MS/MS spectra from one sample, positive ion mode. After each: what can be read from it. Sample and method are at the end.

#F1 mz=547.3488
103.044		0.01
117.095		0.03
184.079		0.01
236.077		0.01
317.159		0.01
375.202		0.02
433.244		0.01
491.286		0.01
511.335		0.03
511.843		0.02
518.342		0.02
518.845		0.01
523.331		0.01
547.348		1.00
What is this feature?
Mass differences fit C4H8 to 491.286. No confident formula. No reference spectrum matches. Observed at 440 s.

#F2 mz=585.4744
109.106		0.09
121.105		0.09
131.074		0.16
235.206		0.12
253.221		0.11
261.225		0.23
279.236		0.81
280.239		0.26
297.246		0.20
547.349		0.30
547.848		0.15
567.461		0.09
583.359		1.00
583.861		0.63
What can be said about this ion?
Best ion formula, uncertain: C34H65O7+. This scan alone may not settle the call. Much of the strong signal is not assigned to this ion. Observed at 447 s.

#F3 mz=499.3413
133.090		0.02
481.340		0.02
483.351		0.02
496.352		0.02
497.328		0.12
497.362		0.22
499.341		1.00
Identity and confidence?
Best ion formula, uncertain: C29H48NaO5+. This scan alone may not settle the call. Observed at 484 s.

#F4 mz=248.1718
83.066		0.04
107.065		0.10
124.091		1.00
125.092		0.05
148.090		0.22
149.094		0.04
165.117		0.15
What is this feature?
Best ion formula, uncertain: C12H19N6+. The selected precursor is its M+1 isotope peak. Observed at 734 s.

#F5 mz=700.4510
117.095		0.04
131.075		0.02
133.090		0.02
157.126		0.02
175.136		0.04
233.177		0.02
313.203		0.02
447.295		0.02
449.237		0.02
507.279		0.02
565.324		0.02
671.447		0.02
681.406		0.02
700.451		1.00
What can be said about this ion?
No confident formula. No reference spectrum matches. Observed at 474 s.

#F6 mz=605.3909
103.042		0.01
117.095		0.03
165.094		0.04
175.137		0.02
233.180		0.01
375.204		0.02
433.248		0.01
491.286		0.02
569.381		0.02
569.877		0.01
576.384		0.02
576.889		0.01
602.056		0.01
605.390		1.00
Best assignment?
No confident formula. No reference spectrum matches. Observed at 464 s.

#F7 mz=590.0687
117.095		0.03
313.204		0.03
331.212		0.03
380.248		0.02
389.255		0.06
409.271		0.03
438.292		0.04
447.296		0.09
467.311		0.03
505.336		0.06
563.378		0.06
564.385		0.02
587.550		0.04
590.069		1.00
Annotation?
Likely inorganic or metal-containing ion. This scan alone may not settle the call. Observed at 602 s.

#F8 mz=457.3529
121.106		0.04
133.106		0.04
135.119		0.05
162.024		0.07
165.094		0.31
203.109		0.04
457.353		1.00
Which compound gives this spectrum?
Best ion formula, uncertain: C26H49O6+. This scan alone may not settle the call. Observed at 481 s.

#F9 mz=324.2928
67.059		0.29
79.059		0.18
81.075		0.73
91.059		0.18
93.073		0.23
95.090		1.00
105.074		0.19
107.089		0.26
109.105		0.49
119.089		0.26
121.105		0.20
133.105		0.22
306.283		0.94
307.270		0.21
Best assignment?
Best ion formula, uncertain: C20H38NO2+. This scan alone may not settle the call. Much of the strong signal is not assigned to this ion. Observed at 434 s.

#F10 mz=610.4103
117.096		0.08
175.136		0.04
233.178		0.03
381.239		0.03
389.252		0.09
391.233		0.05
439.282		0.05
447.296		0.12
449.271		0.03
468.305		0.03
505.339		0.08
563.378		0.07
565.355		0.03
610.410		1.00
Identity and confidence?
Mass differences fit C2H7N to 565.355. No confident formula. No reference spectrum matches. Observed at 568 s.

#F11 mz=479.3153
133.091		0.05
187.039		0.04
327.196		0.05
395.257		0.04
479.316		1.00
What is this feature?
Best ion formula, uncertain: C29H44NaO4+. This scan alone may not settle the call. Observed at 461 s.
Structure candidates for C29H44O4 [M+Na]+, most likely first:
- Callystatin A, CCC(C=CC1CC=CC(=O)O1)=CC(C)CC=CC(C)=CC(C)C(=O)C(C)C(O)C(C)CC: 26%
- COc1cc(C)c(OC)c(CC=C(C)CCC=C(C)CCCC(C)C(=O)CC2OC2(C)C)c1: 4%
- none of these: 70%

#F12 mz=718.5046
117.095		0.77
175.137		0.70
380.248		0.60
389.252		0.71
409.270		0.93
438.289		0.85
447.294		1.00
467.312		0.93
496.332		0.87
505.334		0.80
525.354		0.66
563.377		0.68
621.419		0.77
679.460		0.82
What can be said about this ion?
Tentative formulas, best first: C38H73NO9P+, score 0.24. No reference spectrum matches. Observed at 701 s.

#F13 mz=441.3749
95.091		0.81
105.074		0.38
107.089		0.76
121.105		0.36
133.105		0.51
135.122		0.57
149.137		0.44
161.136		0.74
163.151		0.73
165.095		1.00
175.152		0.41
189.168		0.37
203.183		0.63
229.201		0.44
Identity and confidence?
The ion is C30H49O2+. Much of the strong signal is not assigned to this ion. Observed at 457 s.

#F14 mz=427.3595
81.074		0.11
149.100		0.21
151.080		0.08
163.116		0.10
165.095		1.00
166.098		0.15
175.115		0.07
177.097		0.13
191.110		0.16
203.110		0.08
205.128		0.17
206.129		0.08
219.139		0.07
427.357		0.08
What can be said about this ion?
Best ion formula, uncertain: C29H47O2+. This scan alone may not settle the call. Much of the strong signal is not assigned to this ion. Observed at 495 s.

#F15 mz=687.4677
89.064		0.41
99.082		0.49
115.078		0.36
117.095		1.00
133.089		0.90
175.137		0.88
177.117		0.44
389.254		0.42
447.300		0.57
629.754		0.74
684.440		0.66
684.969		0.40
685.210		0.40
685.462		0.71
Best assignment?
No confident formula. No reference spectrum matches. Observed at 530 s.

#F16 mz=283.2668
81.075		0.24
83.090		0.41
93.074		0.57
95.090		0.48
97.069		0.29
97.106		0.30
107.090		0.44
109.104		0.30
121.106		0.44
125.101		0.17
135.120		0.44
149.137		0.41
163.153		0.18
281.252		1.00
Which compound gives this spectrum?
Best ion formula, uncertain: C18H35O2+. Much of the strong signal is not assigned to this ion. Observed at 433 s.

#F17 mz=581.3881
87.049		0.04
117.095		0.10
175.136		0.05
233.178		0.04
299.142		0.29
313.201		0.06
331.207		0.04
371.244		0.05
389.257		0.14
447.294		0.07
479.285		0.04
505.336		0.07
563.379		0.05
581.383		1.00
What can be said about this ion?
Mass differences fit H2O to 563.379. No confident formula. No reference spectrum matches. Observed at 532 s.

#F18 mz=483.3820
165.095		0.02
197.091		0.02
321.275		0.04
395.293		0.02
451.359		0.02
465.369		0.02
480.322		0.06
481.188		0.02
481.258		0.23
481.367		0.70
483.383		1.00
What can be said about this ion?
Best ion formula, uncertain: C30H52NaO3+. This scan alone may not settle the call. Observed at 485 s.

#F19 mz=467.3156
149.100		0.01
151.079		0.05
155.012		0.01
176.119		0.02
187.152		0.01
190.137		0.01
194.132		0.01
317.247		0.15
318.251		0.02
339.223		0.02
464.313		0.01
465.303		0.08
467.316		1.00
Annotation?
Best ion formula, uncertain: C28H44NaO4+. This scan alone may not settle the call. Observed at 434 s.

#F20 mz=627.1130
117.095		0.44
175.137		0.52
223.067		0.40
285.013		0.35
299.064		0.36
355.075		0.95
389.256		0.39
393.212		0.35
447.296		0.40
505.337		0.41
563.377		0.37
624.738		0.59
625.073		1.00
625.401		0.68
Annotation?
Likely siloxane background ion. Observed at 540 s.

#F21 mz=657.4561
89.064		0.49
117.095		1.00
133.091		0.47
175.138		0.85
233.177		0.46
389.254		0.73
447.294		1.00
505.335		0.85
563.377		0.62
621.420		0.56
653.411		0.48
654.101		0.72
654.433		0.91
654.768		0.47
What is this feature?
Best ion formula, uncertain: C34H66NaO10+. The call may need more than this one scan. Much of the strong signal is not assigned to this ion. Observed at 572 s.

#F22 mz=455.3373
93.074		0.03
95.091		0.06
111.085		0.03
115.041		0.15 (C5H7O3+)
121.106		0.06
133.105		0.04
135.123		0.06
145.102		0.03 (C11H13+)
149.135		0.04 (C11H17+)
173.133		0.04 (C13H17+)
199.151		0.03 (C15H19+)
363.289		0.05
453.265		0.04
455.336		1.00 (C24H48NaO6+ precursor)
Best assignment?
Ion C24H48NaO6+, likely [M+Na]+ of C24H48O6; structure open. This scan alone may not settle the call. Observed at 438 s.

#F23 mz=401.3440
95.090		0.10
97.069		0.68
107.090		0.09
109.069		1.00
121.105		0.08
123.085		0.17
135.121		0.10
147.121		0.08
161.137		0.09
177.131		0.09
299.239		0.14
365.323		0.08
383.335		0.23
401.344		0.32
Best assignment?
Ion C27H45O2+, likely [M+H]+ of C27H44O2; structure open. Much of the strong signal is not assigned to this ion. Observed at 490 s.

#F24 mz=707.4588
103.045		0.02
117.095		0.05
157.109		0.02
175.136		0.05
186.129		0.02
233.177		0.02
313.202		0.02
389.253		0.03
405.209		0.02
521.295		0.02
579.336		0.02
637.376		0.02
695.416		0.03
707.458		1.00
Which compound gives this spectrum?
Best ion formula, uncertain: C34H68NaO13+. This scan alone may not settle the call. Observed at 487 s.

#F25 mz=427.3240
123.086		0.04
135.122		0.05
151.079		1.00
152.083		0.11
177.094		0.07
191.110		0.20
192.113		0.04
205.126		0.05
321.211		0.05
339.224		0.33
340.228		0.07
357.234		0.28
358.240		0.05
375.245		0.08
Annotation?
Ion C28H43O3+, likely [M+H]+ of C28H42O3; structure open. Much of the strong signal is not assigned to this ion. Observed at 432 s.

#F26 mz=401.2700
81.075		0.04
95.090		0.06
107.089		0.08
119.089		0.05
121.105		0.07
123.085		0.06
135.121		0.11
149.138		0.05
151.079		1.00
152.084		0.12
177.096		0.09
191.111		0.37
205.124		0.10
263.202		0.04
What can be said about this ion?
Best ion formula, uncertain: C25H37O4+. This scan alone may not settle the call. Much of the strong signal is not assigned to this ion. Observed at 427 s.

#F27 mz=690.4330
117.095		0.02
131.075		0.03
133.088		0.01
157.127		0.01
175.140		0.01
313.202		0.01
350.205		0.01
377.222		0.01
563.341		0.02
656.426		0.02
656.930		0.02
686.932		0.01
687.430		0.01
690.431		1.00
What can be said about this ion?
Best ion formula, uncertain: C35H61N3NaO9+. Observed at 479 s.

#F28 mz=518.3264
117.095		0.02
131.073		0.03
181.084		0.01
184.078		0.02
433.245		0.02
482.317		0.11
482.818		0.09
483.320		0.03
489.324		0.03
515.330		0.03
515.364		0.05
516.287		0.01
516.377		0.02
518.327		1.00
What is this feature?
Best ion formula, uncertain: C26H49NO7P+. This scan alone may not settle the call. Observed at 423 s.

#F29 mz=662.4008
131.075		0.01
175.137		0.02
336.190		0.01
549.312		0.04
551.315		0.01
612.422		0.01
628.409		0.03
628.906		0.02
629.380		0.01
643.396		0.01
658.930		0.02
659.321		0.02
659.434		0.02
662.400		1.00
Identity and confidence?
The ion is C33H57N3NaO9+. This scan alone may not settle the call. Observed at 452 s.

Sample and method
Species: Mus musculus
Instrument: impact
Run details: latitude and longitude as deposited: 32.84 N, 117.26 W; health: Chagas disease (infected); extract: 50% methanol; material: feces; treatment: Trypanosoma cruzi infection (CL+Luc); infection phase: post; time: day 28 post-infection; method: LC-MS C18 positive ESI, maXis Impact
Keywords: Chagas, fecal, Trypanosoma cruzi
Repository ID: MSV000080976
